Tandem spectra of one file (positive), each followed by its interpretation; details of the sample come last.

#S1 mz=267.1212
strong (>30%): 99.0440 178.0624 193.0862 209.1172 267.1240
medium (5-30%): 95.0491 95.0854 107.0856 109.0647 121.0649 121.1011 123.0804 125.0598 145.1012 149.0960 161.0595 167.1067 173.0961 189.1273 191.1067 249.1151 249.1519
Mass differences fit C6H10O4 to 121.0649. Tentative formulas, best first: C14H19O5+ (90% of fragment height). Retention 116 s.

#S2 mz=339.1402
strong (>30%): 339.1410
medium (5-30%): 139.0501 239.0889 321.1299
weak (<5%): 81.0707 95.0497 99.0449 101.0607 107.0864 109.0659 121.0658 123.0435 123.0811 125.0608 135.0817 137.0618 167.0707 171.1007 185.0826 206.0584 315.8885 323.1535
Mass differences fit H2O to 321.1299. Small ions: 107.0864 C8H11+, 81.0707 C6H9+. Tentative formulas, best first: C13H27N2O4S2+ (88% of fragment height). Retention 94 s.

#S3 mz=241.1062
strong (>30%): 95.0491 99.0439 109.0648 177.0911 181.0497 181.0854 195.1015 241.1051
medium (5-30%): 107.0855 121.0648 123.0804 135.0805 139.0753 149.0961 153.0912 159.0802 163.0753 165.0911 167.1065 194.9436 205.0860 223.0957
Tentative composition C12H17O5+. This scan alone may not settle the call. Estimated probability 0.61. Retention 93 s.
Peak assignments: m/z 95.0491 C6H7O+ loss of C6H10O4; m/z 99.0439 C5H7O2+ loss of C7H10O3; m/z 107.0855 C8H11+ loss of C4H6O5; m/z 109.0648 C7H9O+ loss of C5H8O4; m/z 121.0648 C8H9O+ loss of C4H8O4; m/z 139.0753 C8H11O2+ loss of C4H6O3; m/z 149.0961 C10H13O+ loss of C2H4O4; m/z 153.0912 C9H13O2+ loss of C3H4O3; m/z 159.0802 C11H11O+ loss of CH6O4; m/z 163.0753 C10H11O2+ loss of C2H6O3; m/z 165.0911 C10H13O2+ loss of C2H4O3; m/z 167.1065 C10H15O2+ loss of C2H2O3; m/z 177.0911 C11H13O2+ loss of CH2O2 + H2O; m/z 181.0497 C9H9O4+ loss of C3H8O; m/z 181.0854 C10H13O3+ loss of C2H4O2; m/z 195.1015 C11H15O3+ loss of CH2O2; m/z 205.0860 C12H13O3+ loss of 2 H2O; m/z 223.0957 C12H15O4+ loss of H2O; m/z 241.1051 C12H17O5+ precursor

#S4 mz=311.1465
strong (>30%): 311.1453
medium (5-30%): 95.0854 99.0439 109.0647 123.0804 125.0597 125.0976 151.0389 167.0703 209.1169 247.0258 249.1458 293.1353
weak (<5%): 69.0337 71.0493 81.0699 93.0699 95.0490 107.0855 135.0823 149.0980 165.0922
Likely formula C14H24O6 ([M+Na]+, ion C14H24NaO6+). Estimated probability 0.89. Retention 129 s.
Peak assignments: m/z 69.0337 C4H5O+; m/z 71.0493 C4H7O+; m/z 81.0699 C6H9+; m/z 93.0699 C7H9+; m/z 95.0490 C6H7O+; m/z 95.0854 C7H11+; m/z 99.0439 C5H7O2+; m/z 107.0855 C8H11+; m/z 109.0647 C7H9O+; m/z 125.0597 C7H9O2+ loss of C7H15NaO4; m/z 151.0389 C8H7O3+ loss of C6H17NaO3; m/z 165.0922 C10H13O2+ loss of C4H11NaO4; m/z 167.0703 C9H11O3+ loss of C5H13NaO3; m/z 249.1458 C13H22NaO3+ loss of CH2O3; m/z 293.1353 C14H22NaO5+ loss of H2O; m/z 311.1453 C14H24NaO6+ precursor

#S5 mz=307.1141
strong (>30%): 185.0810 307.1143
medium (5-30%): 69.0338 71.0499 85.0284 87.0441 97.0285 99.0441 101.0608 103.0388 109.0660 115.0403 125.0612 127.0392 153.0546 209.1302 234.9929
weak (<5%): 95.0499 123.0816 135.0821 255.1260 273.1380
Tentative composition C14H20NaO6+. This spectrum alone may not be enough to confirm it. Estimated probability 0.56. Retention 104 s.
Peak assignments: m/z 69.0338 C4H5O+; m/z 71.0499 C4H7O+; m/z 85.0284 C4H5O2+; m/z 87.0441 C4H7O2+; m/z 95.0499 C6H7O+; m/z 97.0285 C5H5O2+; m/z 99.0441 C5H7O2+; m/z 101.0608 C5H9O2+; m/z 103.0388 C4H7O3+; m/z 109.0660 C7H9O+ loss of C7H11NaO5; m/z 115.0403 C5H7O3+ loss of C9H13NaO3; m/z 125.0612 C7H9O2+ loss of C7H11NaO4; m/z 127.0392 C6H7O3+ loss of C8H13NaO3; m/z 153.0546 C8H9O3+ loss of C6H11NaO3; m/z 185.0810 C9H13O4+ loss of C5H7NaO2; m/z 307.1143 C14H20NaO6+ precursor
Possible structures for C14H20O6 [M+Na]+ (probability): Clonostachydiol, CC1CCC(O)C=CC(=O)OC(C)C(O)C=CC(=O)O1, p=0.16; something else, p=0.84

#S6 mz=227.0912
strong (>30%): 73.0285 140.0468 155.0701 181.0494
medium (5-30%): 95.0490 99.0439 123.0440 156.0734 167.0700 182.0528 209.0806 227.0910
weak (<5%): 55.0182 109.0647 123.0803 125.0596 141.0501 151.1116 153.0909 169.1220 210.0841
Tentatively COc1cc(C(=O)CCO)cc(OC)c1O or a related isomer (C11H14O5, [M+H]+). Likely class: Organooxygen compounds. Estimated probability 0.51. Retention 111 s.
Peak assignments: m/z 55.0182 C3H3O+ loss of C8H12O4; m/z 73.0285 C3H5O2+ loss of C8H10O3; m/z 95.0490 C6H7O+ loss of C5H8O4; m/z 99.0439 C5H7O2+ loss of C6H8O3; m/z 109.0647 C7H9O+ loss of C4H6O4; m/z 123.0440 C7H7O2+ loss of C4H8O3; m/z 153.0909 C9H13O2+ loss of C2H2O3; m/z 155.0701 C8H11O3+ loss of C3H4O2; m/z 167.0700 C9H11O3+ loss of C2H4O2; m/z 181.0494 C9H9O4+ loss of C2H6O; m/z 209.0806 C11H13O4+ loss of H2O; m/z 227.0910 C11H15O5+ precursor
Possible structures for C11H14O5 [M+H]+ (probability): COc1cc(C(=O)CCO)cc(OC)c1O, p=0.27; COc1cc(C(=O)CCO)cc(CO)c1O, p=0.03; something else, p=0.70

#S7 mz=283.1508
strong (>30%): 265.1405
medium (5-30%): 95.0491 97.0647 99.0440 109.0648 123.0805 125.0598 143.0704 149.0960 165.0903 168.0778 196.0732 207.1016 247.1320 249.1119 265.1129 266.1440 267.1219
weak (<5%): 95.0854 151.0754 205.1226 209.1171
Mass differences fit H2O to 265.1405. Tentative formulas, best first: C13H24NaO5+ (81% of fragment height). Retention 117 s.

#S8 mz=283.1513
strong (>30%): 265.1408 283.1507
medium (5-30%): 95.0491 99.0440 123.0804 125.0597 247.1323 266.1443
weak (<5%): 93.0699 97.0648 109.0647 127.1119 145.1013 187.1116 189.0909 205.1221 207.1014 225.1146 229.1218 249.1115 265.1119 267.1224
Tentative composition C15H23O5+. Another ion of the same compound would help confirm this. Estimated probability 0.85. Retention 127 s.
Peak assignments: m/z 93.0699 C7H9+ loss of C8H14O5; m/z 95.0491 C6H7O+ loss of C9H16O4; m/z 97.0648 C6H9O+ loss of C9H14O4; m/z 99.0440 C5H7O2+ loss of C10H16O3; m/z 109.0647 C7H9O+ loss of C8H14O4; m/z 125.0597 C7H9O2+ loss of C8H14O3; m/z 127.1119 C8H15O+ loss of C7H8O4; m/z 145.1013 C11H13+ loss of C4H10O5; m/z 187.1116 C13H15O+ loss of C2H8O4; m/z 189.0909 C12H13O2+ loss of C3H10O3; m/z 205.1221 C13H17O2+ loss of C2H6O3; m/z 207.1014 C12H15O3+ loss of C3H8O2; m/z 229.1218 C15H17O2+ loss of 3 H2O; m/z 247.1323 C15H19O3+ loss of 2 H2O; m/z 249.1115 C14H17O4+ loss of CH6O; m/z 265.1408 C15H21O4+ loss of H2O; m/z 267.1224 C14H19O5+ loss of CH4; m/z 283.1507 C15H23O5+ precursor

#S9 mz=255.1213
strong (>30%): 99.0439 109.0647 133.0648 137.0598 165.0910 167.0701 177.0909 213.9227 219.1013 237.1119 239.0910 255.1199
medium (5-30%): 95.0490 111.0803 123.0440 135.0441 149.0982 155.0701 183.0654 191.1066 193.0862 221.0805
Tentative composition C13H19O5+. Another ion of the same compound would help confirm this. Estimated probability 0.79. Retention 112 s.
Peak assignments: m/z 95.0490 C6H7O+ loss of C7H12O4; m/z 99.0439 C5H7O2+ loss of C8H12O3; m/z 109.0647 C7H9O+ loss of C6H10O4; m/z 111.0803 C7H11O+ loss of C6H8O4; m/z 123.0440 C7H7O2+ loss of C6H12O3; m/z 133.0648 C9H9O+ loss of C4H10O4; m/z 135.0441 C8H7O2+ loss of C5H12O3; m/z 137.0598 C8H9O2+ loss of C5H10O3; m/z 155.0701 C8H11O3+ loss of C5H8O2; m/z 165.0910 C10H13O2+ loss of C3H6O3; m/z 167.0701 C9H11O3+ loss of C4H8O2; m/z 177.0909 C11H13O2+ loss of C2H6O3; m/z 183.0654 C9H11O4+ loss of C4H8O; m/z 191.1066 C12H15O2+ loss of CH2O2 + H2O; m/z 193.0862 C11H13O3+ loss of C2H6O2; m/z 219.1013 C13H15O3+ loss of 2 H2O; m/z 221.0805 C12H13O4+ loss of CH6O; m/z 237.1119 C13H17O4+ loss of H2O; m/z 239.0910 C12H15O5+ loss of CH4; m/z 255.1199 C13H19O5+ precursor

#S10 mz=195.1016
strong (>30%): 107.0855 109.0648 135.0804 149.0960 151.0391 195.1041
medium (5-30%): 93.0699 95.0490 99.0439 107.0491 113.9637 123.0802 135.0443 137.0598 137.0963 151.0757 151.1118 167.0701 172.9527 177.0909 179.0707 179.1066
Likely formula C11H14O3 ([M+H]+, ion C11H15O3+). Estimated probability 0.71. Retention 94 s.
Peak assignments: m/z 93.0699 C7H9+ loss of C4H6O3; m/z 95.0490 C6H7O+ loss of C5H8O2; m/z 99.0439 C5H7O2+ loss of C6H8O; m/z 107.0491 C7H7O+ loss of C4H8O2; m/z 107.0855 C8H11+ loss of C3H4O3; m/z 109.0648 C7H9O+ loss of C4H6O2; m/z 135.0443 C8H7O2+ loss of C3H8O; m/z 137.0598 C8H9O2+ loss of C3H6O; m/z 137.0963 C9H13O+ loss of C2H2O2; m/z 149.0960 C10H13O+ loss of CH2O2; m/z 151.0391 C8H7O3+ loss of C3H8; m/z 151.0757 C9H11O2+ loss of C2H4O; m/z 151.1118 C10H15O+ loss of CO2; m/z 167.0701 C9H11O3+ loss of C2H4; m/z 177.0909 C11H13O2+ loss of H2O; m/z 179.0707 C10H11O3+ loss of CH4

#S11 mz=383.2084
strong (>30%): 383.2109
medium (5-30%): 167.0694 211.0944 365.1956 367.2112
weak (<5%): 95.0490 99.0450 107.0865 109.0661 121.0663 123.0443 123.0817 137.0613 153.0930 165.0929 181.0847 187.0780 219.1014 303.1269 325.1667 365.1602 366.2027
Mass differences fit H2O to 365.1956. Small ions: 109.0661 C7H9O+, 107.0865 C8H11+. Retention 128 s.

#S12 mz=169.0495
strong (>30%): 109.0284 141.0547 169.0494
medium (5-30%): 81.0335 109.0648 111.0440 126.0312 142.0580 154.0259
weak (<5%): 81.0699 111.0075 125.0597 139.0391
Likely formula C8H8O4 ([M+H]+, ion C8H9O4+). Estimated probability 0.84. Retention 92 s.
Peak assignments: m/z 81.0335 C5H5O+ loss of C3H4O3; m/z 109.0284 C6H5O2+ loss of C2H4O2; m/z 111.0075 C5H3O3+ loss of C3H6O; m/z 111.0440 C6H7O2+ loss of C2H2O2; m/z 141.0547 C7H9O3+ loss of CO; m/z 169.0494 C8H9O4+ precursor
Possible structures for C8H8O4 [M+H]+ (probability): 2,6-Dimethoxyquinone, COC1=CC(=O)C=C(OC)C1=O, p=0.30; 2,5-Dimethoxy-1,4-benzoquinone, COC1=CC(=O)C(OC)=CC1=O, p=0.17; 4,5-dimethoxycyclohexa-3,5-diene-1,2-dione, COC1=CC(=O)C(=O)C=C1OC, p=0.09; 3,5-dimethoxycyclohexa-3,5-diene-1,2-dione, COC1=CC(=O)C(=O)C(OC)=C1, p=0.05; something else, p=0.39

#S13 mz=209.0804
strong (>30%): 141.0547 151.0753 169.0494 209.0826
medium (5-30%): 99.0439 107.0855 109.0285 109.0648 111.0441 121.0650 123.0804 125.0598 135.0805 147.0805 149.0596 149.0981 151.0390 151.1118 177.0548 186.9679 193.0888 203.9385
The ion is C11H13O4+. This scan alone may not settle the call. Estimated probability 0.97. Retention 88 s.
Peak assignments: m/z 99.0439 C5H7O2+ loss of C6H6O2; m/z 107.0855 C8H11+ loss of C3H2O4; m/z 109.0285 C6H5O2+ loss of C5H8O2; m/z 109.0648 C7H9O+ loss of C4H4O3; m/z 111.0441 C6H7O2+ loss of C5H6O2; m/z 121.0650 C8H9O+ loss of C3H4O3; m/z 125.0598 C7H9O2+ loss of C4H4O2; m/z 141.0547 C7H9O3+ loss of C4H4O; m/z 147.0805 C10H11O+ loss of CH2O3; m/z 149.0596 C9H9O2+ loss of C2H4O2; m/z 151.0390 C8H7O3+ loss of C3H6O; m/z 151.0753 C9H11O2+ loss of C2H2O2; m/z 169.0494 C8H9O4+ loss of C3H4; m/z 177.0548 C10H9O3+ loss of CH4O; m/z 209.0826 C11H13O4+ precursor
Possible structures for C11H14O5 [M+H-H2O]+ (probability): Genipin, COC(=O)C1=COC(O)C2C(CO)=CCC12, p=0.15; Verbenalol, COC(=O)C1=COC(O)C2C(C)CC(=O)C12, p=0.03; something else, p=0.82

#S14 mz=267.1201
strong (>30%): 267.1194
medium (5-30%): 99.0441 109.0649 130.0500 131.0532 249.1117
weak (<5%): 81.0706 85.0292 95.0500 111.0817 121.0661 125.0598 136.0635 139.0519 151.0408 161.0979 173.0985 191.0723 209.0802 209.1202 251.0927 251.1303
Tentative composition C12H20NaO5+. This spectrum alone may not be enough to confirm it. Estimated probability 0.67. Retention 91 s.
Peak assignments: m/z 81.0706 C6H9+ loss of C6H11NaO5; m/z 85.0292 C4H5O2+ loss of C8H15NaO3; m/z 95.0500 C6H7O+ loss of C6H13NaO4; m/z 99.0441 C5H7O2+ loss of C7H13NaO3; m/z 109.0649 C7H9O+ loss of C5H11NaO4; m/z 111.0817 C7H11O+ loss of C5H9NaO4; m/z 121.0661 C8H9O+ loss of C4H11NaO4; m/z 125.0598 C7H9O2+ loss of C5H11NaO3; m/z 249.1117 C12H18NaO4+ loss of H2O; m/z 267.1194 C12H20NaO5+ precursor

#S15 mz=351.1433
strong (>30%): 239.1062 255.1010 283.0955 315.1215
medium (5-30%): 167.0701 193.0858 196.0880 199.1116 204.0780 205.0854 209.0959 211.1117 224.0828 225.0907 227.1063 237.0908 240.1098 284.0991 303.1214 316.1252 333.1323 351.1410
Mass differences fit H2O to 333.1323, 2 H2O to 315.1215, C6H10O4 to 205.0854. Tentative formulas, best first: C16H24NaO7+ (97% of fragment height). Retention 120 s.

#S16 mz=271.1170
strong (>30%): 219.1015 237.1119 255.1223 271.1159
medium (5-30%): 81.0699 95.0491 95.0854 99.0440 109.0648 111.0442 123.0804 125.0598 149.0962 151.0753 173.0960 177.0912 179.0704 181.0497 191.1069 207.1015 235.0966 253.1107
Tentative composition C13H19O6+. Estimated probability 0.59. Retention 110 s.
Peak assignments: m/z 81.0699 C6H9+ loss of C7H10O6; m/z 95.0491 C6H7O+ loss of C7H12O5; m/z 95.0854 C7H11+ loss of C6H8O6; m/z 99.0440 C5H7O2+ loss of C8H12O4; m/z 109.0648 C7H9O+ loss of C6H10O5; m/z 111.0442 C6H7O2+ loss of C7H12O4; m/z 125.0598 C7H9O2+ loss of C6H10O4; m/z 149.0962 C10H13O+ loss of C3H6O5; m/z 151.0753 C9H11O2+ loss of C4H8O4; m/z 173.0960 C12H13O+ loss of CH6O5; m/z 177.0912 C11H13O2+ loss of C2H6O4; m/z 179.0704 C10H11O3+ loss of C3H8O3; m/z 181.0497 C9H9O4+ loss of C4H10O2; m/z 191.1069 C12H15O2+ loss of CH4O4; m/z 207.1015 C12H15O3+ loss of CH2O2 + H2O; m/z 235.0966 C13H15O4+ loss of 2 H2O; m/z 271.1159 C13H19O6+ precursor

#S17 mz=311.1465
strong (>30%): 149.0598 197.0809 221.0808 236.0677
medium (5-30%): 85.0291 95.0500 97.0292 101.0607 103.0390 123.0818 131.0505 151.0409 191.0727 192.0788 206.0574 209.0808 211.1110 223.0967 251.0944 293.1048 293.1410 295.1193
Small ions: 103.0390 C4H7O3+, 85.0291 C4H5O2+. Tentative formulas, best first: C16H23O6+ (84% of fragment height). Retention 99 s.

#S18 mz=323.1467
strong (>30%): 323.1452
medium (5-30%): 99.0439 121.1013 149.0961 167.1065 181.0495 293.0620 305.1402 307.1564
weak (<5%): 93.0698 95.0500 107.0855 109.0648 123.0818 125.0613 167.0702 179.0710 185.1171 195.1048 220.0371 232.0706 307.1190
Tentative composition C15H24NaO6+. This scan alone may not settle the call. Estimated probability 0.68. Retention 118 s.
Peak assignments: m/z 93.0698 C7H9+; m/z 95.0500 C6H7O+; m/z 99.0439 C5H7O2+; m/z 107.0855 C8H11+; m/z 109.0648 C7H9O+; m/z 125.0613 C7H9O2+ loss of C8H15NaO4; m/z 149.0961 C10H13O+ loss of C5H11NaO5; m/z 167.0702 C9H11O3+ loss of C6H13NaO3; m/z 167.1065 C10H15O2+ loss of C5H9NaO4; m/z 179.0710 C10H11O3+ loss of C5H13NaO3; m/z 181.0495 C9H9O4+ loss of C6H15NaO2; m/z 185.1171 C10H17O3+ loss of C5H7NaO3; m/z 323.1452 C15H24NaO6+ precursor

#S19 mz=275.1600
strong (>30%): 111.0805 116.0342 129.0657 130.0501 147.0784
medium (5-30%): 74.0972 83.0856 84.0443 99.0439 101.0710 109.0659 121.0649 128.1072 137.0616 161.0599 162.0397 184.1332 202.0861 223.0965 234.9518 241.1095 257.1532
Tentative composition C12H23N2O5+. Estimated probability 0.59. Retention 85 s.
Peak assignments: m/z 74.0972 C4H12N+; m/z 83.0856 C6H11+ loss of C6H12N2O5; m/z 84.0443 C4H6NO+ loss of C8H17NO4; m/z 99.0439 C5H7O2+ loss of C7H16N2O3; m/z 101.0710 C4H9N2O+ loss of C8H14O4; m/z 109.0659 C7H9O+ loss of C5H14N2O4; m/z 111.0805 C7H11O+ loss of C5H12N2O4; m/z 116.0342 C4H6NO3+ loss of C8H17NO2; m/z 121.0649 C8H9O+ loss of C4H14N2O4; m/z 128.1072 C7H14NO+ loss of C5H9NO4; m/z 129.0657 C5H9N2O2+ loss of C7H14O3; m/z 130.0501 C5H8NO3+ loss of C7H15NO2; m/z 161.0599 C10H9O2+ loss of C2H14N2O3; m/z 162.0397 C5H8NO5+ loss of C7H15N; m/z 184.1332 C10H18NO2+ loss of C2H5NO3

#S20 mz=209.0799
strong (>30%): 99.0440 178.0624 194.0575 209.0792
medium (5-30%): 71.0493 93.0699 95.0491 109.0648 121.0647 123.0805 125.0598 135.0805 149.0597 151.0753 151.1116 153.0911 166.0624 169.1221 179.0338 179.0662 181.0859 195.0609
Likely formula C11H12O4 ([M+H]+, ion C11H13O4+). Estimated probability 0.82. Retention 99 s.
Peak assignments: m/z 71.0493 C4H7O+ loss of C7H6O3; m/z 93.0699 C7H9+ loss of C4H4O4; m/z 95.0491 C6H7O+ loss of C5H6O3; m/z 99.0440 C5H7O2+ loss of C6H6O2; m/z 109.0648 C7H9O+ loss of C4H4O3; m/z 121.0647 C8H9O+ loss of C3H4O3; m/z 125.0598 C7H9O2+ loss of C4H4O2; m/z 149.0597 C9H9O2+ loss of C2H4O2; m/z 151.0753 C9H11O2+ loss of C2H2O2; m/z 153.0911 C9H13O2+ loss of C2O2; m/z 179.0338 C9H7O4+ loss of C2H6; m/z 181.0859 C10H13O3+ loss of CO; m/z 209.0792 C11H13O4+ precursor
Possible structures for C11H12O4 [M+H]+ (probability): 4,6,7-trimethoxy-1-benzofuran, COc1cc(OC)c2ccoc2c1OC, p=0.21; 4,5,7-trimethoxy-2-benzofuran, COc1cc(OC)c2cocc2c1OC, p=0.04; 4,5,6-trimethoxy-1-benzofuran, COc1cc2occc2c(OC)c1OC, p=0.04; something else, p=0.71

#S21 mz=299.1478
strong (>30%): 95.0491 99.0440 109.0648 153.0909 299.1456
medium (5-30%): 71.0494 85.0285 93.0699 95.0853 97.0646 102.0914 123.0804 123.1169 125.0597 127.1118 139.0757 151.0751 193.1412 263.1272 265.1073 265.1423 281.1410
Tentative composition C15H23O6+. This scan alone may not settle the call. Estimated probability 0.86. Retention 123 s.
Peak assignments: m/z 71.0494 C4H7O+; m/z 85.0285 C4H5O2+; m/z 93.0699 C7H9+; m/z 95.0491 C6H7O+; m/z 95.0853 C7H11+; m/z 97.0646 C6H9O+; m/z 99.0440 C5H7O2+; m/z 109.0648 C7H9O+ loss of C8H14O5; m/z 123.1169 C9H15+ loss of C6H8O6; m/z 125.0597 C7H9O2+ loss of C8H14O4; m/z 127.1118 C8H15O+ loss of C7H8O5; m/z 139.0757 C8H11O2+ loss of C7H12O4; m/z 151.0751 C9H11O2+ loss of C6H12O4; m/z 153.0909 C9H13O2+ loss of C6H10O4; m/z 263.1272 C15H19O4+ loss of 2 H2O; m/z 265.1073 C14H17O5+ loss of CH6O; m/z 281.1410 C15H21O5+ loss of H2O; m/z 299.1456 C15H23O6+ precursor

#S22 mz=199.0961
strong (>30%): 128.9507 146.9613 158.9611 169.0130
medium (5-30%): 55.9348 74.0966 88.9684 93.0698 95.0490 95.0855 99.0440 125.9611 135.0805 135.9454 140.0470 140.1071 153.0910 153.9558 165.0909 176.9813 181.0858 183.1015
The ion is C10H15O4+. This scan alone may not settle the call. Some main peaks are unassigned, so the spectrum may be mixed. Retention 90 s.

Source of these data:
Source: Homo sapiens
Acquired on: Q Exactive
Preparation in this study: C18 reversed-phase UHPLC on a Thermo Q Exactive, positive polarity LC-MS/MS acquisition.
Material: feces
Method: C18 RP-UHPLC, positive mode, Q Exactive
Data set: ONR HumanStudy
Keywords: Sleep
Accession: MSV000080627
